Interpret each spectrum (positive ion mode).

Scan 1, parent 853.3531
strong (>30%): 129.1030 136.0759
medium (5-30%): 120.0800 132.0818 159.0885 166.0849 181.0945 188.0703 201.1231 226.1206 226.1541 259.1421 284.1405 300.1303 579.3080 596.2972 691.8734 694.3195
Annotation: Unassigned. Eluted at 5.9 min.

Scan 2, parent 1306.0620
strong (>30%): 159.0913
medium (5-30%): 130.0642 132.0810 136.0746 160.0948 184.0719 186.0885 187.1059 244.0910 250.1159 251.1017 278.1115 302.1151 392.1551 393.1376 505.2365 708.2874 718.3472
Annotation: Small ions: 132.0810 C9H10N+. Eluted at 6.4 min.

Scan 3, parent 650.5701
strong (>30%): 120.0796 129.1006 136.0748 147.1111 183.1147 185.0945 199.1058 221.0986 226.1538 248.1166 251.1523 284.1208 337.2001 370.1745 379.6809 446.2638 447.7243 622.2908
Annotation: Small ions: 147.1111 C6H15N2O2+. Eluted at 5.0 min.

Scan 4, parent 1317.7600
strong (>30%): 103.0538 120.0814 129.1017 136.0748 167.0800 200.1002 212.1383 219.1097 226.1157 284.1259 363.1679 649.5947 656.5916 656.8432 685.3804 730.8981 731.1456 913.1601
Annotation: Small ions: 120.0814 C8H10N+, 103.0538 C8H7+. Eluted at 6.6 min.

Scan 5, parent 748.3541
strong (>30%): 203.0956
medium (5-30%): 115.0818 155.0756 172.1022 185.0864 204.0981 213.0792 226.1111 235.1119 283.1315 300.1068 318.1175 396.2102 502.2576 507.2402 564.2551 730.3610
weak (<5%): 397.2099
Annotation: Not annotated. Eluted at 4.3 min.

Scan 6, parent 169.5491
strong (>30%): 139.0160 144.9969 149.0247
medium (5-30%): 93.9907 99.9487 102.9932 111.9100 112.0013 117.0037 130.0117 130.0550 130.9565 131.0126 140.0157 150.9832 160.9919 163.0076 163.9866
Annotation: No annotation. Eluted at 6.9 min.

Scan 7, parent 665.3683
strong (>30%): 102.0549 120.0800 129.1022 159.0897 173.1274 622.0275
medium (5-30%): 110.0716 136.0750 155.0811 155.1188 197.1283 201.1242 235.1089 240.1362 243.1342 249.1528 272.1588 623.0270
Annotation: Small ions: 155.1188 C8H15N2O+, 102.0549 C4H8NO2+. Eluted at 5.4 min.

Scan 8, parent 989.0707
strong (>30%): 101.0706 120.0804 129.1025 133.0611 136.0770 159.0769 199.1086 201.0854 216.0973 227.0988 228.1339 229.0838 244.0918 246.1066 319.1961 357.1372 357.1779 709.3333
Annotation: Small ions: 120.0804 C8H10N+, 101.0706 C4H9N2O+. Eluted at 7.0 min.

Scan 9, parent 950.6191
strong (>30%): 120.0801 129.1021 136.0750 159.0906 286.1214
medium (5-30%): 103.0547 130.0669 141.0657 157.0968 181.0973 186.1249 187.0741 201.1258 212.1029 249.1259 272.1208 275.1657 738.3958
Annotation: Small ions: 103.0547 C8H7+. Eluted at 7.1 min.

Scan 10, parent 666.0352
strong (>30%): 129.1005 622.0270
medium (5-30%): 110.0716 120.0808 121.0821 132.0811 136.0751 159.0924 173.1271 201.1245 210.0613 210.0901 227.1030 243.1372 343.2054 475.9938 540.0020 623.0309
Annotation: Small ions: 132.0811 C9H10N+, 120.0808 C8H10N+. Eluted at 5.4 min.

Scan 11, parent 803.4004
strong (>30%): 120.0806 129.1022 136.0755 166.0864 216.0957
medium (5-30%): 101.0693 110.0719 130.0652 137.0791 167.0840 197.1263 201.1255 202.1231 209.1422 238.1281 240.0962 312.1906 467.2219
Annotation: Small ions: 130.0652 C9H8N+, 120.0806 C8H10N+, 101.0693 C4H9N2O+. Eluted at 5.4 min.

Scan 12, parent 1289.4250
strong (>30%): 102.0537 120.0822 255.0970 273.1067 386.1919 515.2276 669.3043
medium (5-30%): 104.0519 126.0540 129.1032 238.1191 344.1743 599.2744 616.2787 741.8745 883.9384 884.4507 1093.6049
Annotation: Small ions: 102.0537 C4H8NO2+. Eluted at 8.0 min.

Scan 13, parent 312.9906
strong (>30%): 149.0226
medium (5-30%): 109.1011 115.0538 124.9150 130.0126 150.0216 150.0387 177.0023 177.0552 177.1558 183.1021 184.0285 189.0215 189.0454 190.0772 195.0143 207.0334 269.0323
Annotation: Small ions: 109.1011 C8H13+. Eluted at 7.0 min.

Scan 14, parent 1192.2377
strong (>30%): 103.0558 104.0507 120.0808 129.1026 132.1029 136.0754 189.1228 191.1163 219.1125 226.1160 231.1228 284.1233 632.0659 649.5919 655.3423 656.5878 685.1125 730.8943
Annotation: Small ions: 120.0808 C8H10N+. Eluted at 6.7 min.

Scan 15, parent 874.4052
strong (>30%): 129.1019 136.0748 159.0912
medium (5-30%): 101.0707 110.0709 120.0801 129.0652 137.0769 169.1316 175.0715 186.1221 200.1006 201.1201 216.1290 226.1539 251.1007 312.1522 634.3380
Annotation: Small ions: 101.0707 C4H9N2O+. Eluted at 5.5 min.

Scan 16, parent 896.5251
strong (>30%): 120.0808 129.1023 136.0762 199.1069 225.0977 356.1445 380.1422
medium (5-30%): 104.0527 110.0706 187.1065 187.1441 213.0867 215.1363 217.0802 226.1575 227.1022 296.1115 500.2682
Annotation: Small ions: 136.0762 C8H10NO+, 120.0808 C8H10N+. Eluted at 6.6 min.

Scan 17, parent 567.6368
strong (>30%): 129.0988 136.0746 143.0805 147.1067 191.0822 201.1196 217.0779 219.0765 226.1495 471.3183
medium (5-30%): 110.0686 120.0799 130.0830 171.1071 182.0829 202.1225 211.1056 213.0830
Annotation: Not annotated. Eluted at 4.2 min.

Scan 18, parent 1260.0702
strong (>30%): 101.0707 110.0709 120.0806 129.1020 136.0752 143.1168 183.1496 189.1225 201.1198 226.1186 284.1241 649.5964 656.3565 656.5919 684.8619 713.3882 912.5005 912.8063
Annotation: Small ions: 120.0806 C8H10N+, 101.0707 C4H9N2O+. Eluted at 6.7 min.

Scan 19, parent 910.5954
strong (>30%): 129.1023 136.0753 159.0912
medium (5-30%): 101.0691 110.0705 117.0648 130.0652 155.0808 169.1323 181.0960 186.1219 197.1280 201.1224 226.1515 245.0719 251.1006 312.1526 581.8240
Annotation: Small ions: 130.0652 C9H8N+, 117.0648 C4H9N2O2+. Eluted at 5.5 min.

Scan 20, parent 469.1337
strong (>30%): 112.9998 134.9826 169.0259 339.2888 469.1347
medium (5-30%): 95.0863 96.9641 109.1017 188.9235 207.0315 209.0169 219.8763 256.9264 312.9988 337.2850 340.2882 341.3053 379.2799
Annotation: Small ions: 109.1017 C8H13+, 95.0863 C7H11+. Eluted at 10.3 min.

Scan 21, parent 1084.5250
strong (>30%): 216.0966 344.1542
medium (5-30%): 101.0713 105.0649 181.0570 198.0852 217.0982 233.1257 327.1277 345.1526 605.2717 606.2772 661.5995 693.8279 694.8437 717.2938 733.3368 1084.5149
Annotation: Small ions: 105.0649 C3H9N2O2+, 101.0713 C4H9N2O+. Eluted at 4.7 min.

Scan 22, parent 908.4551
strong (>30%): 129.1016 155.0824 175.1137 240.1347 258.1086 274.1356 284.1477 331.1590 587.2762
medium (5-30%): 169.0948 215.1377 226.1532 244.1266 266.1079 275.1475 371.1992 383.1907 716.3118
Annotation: Not annotated. Eluted at 4.9 min.

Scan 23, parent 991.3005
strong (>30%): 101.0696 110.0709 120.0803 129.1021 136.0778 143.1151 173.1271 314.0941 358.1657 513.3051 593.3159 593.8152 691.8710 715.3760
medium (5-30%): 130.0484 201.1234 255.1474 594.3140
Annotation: Small ions: 120.0803 C8H10N+, 101.0696 C4H9N2O+. Eluted at 5.5 min.

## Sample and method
Organism or sample type: Homo sapiens
Acquired on: maXis
Material: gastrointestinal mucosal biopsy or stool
Method: aqueous extract, maXis
Dataset: Human dataset
